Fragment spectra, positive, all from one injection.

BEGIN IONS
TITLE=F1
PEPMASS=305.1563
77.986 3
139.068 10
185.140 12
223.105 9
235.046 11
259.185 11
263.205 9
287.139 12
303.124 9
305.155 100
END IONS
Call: Ion formula C12H26NaO7+; adduct and structure open. This ion alone may not settle the call. Observed at 1.9 min.

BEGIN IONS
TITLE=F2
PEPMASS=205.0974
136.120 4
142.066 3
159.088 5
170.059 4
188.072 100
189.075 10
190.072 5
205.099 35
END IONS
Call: Ion formula C11H13N2O2+; adduct and structure open. A better scan would help confirm this. Observed at 1.3 min.

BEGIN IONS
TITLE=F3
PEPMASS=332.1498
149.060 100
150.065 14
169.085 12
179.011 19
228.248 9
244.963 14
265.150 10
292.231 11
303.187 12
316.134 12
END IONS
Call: C18H22NO5+; most likely C18H18O5 as [M+NH4]+. No structure assigned. A better scan would help confirm this. Observed at 1.2 min.
Annotated peaks: 149.060: C9H9O2+ | 169.085: C9H13O3+
Structure candidates for C18H18O5 [M+NH4]+, most likely first: Diethylene glycol dibenzoate, O=C(OCCOCCOC(=O)c1ccccc1)c1ccccc1: 32% | something else: 68%

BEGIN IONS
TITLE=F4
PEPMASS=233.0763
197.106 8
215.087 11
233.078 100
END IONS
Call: Ion formula probably C11H14NaO4+. A better scan would help confirm this. Observed at 1.1 min.

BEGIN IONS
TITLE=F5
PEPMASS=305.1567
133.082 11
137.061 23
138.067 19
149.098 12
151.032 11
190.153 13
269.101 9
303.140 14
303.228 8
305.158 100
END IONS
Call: Ion formula C12H26NaO7+; adduct and structure open. This ion alone may not settle the call. Observed at 2.0 min.

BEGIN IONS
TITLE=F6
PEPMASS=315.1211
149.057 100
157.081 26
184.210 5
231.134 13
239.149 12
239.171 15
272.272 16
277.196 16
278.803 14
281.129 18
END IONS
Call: Ion formula probably C18H19O5+. A better scan would help confirm this. Some main peaks are unassigned, so the spectrum may be mixed. Observed at 1.1 min.

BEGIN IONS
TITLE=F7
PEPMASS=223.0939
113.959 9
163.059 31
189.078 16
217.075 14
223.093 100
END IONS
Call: Ion formula probably C10H16NaO4+. Observed at 2.0 min.

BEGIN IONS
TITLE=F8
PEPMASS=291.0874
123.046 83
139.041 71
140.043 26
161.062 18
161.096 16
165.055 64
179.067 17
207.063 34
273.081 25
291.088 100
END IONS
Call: C15H15O6+; most likely C15H14O6 as [M+H]+. No structure assigned. Observed at 2.0 min.

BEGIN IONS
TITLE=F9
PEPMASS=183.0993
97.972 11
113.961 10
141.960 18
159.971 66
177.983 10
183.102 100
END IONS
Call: Likely inorganic or metal-containing ion. Observed at 0.8 min.

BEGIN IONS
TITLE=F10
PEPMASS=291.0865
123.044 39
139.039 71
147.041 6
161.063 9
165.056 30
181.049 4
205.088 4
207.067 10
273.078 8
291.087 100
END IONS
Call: Likely epicatechin, Oc1cc(O)c2c(c1)OC(c1ccc(O)c(O)c1)C(O)C2 (C15H14O6, [M+H]+). Observed at 2.0 min.
Annotated peaks: 123.044: C7H7O2+ | 139.039: C7H7O3+ | 165.056: C9H9O3+ | 181.049: C9H9O4+ (piece *C1Oc2cc(O)cc(O)c2CC1O) | 291.087: C15H15O6+ (precursor)
Structure candidates for C15H14O6 [M+H]+, most likely first: epicatechin, Oc1cc(O)c2c(c1)OC(c1ccc(O)c(O)c1)C(O)C2: 81% | something else: 19%

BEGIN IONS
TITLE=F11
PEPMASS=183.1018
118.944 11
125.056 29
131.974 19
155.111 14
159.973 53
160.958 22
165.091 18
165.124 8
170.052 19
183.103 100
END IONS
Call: Ion formula probably C10H15O3+. Observed at 1.8 min.

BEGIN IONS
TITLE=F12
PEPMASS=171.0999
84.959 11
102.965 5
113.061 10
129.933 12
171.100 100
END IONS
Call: Ion formula probably C7H16NaO3+. A better scan would help confirm this. Observed at 1.9 min.

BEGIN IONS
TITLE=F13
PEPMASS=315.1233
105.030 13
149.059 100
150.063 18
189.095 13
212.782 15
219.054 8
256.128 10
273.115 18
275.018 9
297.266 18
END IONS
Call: [M+H]+ of C18H18O5; best candidate, uncertain: Diethylene glycol dibenzoate, O=C(OCCOCCOC(=O)c1ccccc1)c1ccccc1. Observed at 1.0 min.
Annotated peaks: 149.059: C9H9O2+
Structure candidates for C18H18O5 [M+H]+, most likely first: Diethylene glycol dibenzoate, O=C(OCCOCCOC(=O)c1ccccc1)c1ccccc1: 57% | something else: 43%

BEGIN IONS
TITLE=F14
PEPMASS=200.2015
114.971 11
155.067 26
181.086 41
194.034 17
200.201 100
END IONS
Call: Ion formula probably C12H26NO+. Observed at 1.7 min.

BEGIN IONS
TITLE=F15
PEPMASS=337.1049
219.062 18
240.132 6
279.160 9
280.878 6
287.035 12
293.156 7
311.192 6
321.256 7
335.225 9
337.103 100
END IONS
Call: Ion formula probably C18H18NaO5+. This ion alone may not settle the call. Observed at 0.8 min.

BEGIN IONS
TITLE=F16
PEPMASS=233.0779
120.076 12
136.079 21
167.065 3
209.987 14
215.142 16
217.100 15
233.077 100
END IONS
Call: Ion formula probably C11H14NaO4+. A better scan would help confirm this. Observed at 1.1 min.

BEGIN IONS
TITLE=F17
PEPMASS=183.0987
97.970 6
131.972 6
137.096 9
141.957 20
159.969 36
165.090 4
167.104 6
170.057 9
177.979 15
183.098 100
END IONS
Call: Likely inorganic or metal-containing ion. A better scan would help confirm this. Observed at 1.6 min.

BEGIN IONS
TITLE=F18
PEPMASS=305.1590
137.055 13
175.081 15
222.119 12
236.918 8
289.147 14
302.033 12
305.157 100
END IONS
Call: Ion formula probably C12H26NaO7+. This ion alone may not settle the call. Observed at 1.9 min.

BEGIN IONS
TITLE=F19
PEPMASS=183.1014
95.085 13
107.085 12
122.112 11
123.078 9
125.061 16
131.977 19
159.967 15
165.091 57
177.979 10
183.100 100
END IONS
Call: C10H15O3+; most likely C10H14O3 as [M+H]+. No structure assigned. Observed at 2.0 min.

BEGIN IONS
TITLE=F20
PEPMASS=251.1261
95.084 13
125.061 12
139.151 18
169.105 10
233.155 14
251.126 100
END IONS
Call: Ion formula probably C14H19O4+. A better scan would help confirm this. Observed at 1.9 min.

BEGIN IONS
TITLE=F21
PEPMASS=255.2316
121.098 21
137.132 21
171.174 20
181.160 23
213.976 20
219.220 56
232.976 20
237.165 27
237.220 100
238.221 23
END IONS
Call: C16H31O2+; most likely C16H30O2 as [M+H]+. No structure assigned. Some main peaks are unassigned, so the spectrum may be mixed. Observed at 2.0 min.

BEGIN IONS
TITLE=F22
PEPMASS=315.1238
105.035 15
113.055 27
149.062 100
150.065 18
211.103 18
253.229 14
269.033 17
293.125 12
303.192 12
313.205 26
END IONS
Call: Ion formula C18H19O5+; adduct and structure open. A better scan would help confirm this. Some main peaks are unassigned, so the spectrum may be mixed. Observed at 0.9 min.

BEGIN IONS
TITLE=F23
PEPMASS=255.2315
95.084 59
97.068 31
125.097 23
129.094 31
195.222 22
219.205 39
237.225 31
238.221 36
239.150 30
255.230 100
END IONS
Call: C16H31O2+; most likely C16H30O2 as [M+H]+. No structure assigned. Some main peaks are unassigned, so the spectrum may be mixed. Observed at 1.4 min.

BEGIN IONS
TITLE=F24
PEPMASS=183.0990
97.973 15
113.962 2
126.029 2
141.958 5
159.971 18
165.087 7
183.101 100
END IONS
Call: Likely inorganic or metal-containing ion. A better scan would help confirm this. Observed at 1.4 min.

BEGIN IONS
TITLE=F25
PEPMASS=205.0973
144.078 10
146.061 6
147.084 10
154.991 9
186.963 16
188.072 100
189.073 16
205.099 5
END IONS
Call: Ion formula C11H13N2O2+; adduct and structure open. A better scan would help confirm this. Observed at 0.8 min.

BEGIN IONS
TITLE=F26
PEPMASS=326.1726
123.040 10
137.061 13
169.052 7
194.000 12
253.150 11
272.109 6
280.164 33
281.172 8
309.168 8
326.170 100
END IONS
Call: C15H24N3O5+; most likely C15H23N3O5 as [M+H]+. No structure assigned. A better scan would help confirm this. Observed at 2.0 min.
Annotated peaks: 123.040: C2H7N2O4+ | 137.061: C8H9O2+ | 280.164: C14H22N3O3+ (CH2O2 lost) | 326.170: C15H24N3O5+ (precursor)
Structure candidates for C15H23N3O5 [M+H]+, most likely first: O=C(O)CCCCCCCC(=O)NC(Cc1cnc[nH]1)C(=O)O (in silico): 13% | something else: 87%

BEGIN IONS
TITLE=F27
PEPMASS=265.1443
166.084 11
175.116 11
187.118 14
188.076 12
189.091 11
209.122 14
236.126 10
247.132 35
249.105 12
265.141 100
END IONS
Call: Ion formula C15H21O4+; adduct and structure open. A better scan would help confirm this. Observed at 2.1 min.

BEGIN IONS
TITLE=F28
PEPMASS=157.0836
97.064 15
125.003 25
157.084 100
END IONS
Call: Ion formula probably C6H14NaO3+. This ion alone may not settle the call. Observed at 0.8 min.

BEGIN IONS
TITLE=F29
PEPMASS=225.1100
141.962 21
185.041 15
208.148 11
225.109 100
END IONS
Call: Ion formula probably C10H18NaO4+. A better scan would help confirm this. Observed at 1.3 min.

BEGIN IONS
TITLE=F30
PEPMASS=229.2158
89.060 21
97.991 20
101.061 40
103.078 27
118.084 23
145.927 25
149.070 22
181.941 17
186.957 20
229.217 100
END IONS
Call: C14H29O2+; most likely C14H28O2 as [M+H]+. No structure assigned. Observed at 1.1 min.

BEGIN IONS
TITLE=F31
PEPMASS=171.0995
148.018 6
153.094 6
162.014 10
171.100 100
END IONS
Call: Ion formula probably C7H16NaO3+. A better scan would help confirm this. Observed at 1.9 min.

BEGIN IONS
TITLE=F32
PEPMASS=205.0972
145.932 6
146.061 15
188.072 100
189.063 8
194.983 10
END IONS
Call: Ion formula C11H13N2O2+; adduct and structure open. A better scan would help confirm this. Observed at 0.8 min.

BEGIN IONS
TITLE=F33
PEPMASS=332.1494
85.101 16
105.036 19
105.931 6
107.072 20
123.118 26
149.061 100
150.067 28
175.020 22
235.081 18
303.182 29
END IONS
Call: Ion formula C18H22NO5+; adduct and structure open. A better scan would help confirm this. Observed at 1.3 min.

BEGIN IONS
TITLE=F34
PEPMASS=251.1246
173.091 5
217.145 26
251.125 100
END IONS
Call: Ion formula probably C12H20NaO4+. A better scan would help confirm this. Observed at 1.9 min.

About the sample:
Organism or sample type: Homo sapiens
Mass spectrometer: maXis
Preparation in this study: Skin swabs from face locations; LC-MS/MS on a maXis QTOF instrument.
This injection: time: day 14, 24 hours after use; treatment: Colgate facial cleanser; material: facial skin swab
Project: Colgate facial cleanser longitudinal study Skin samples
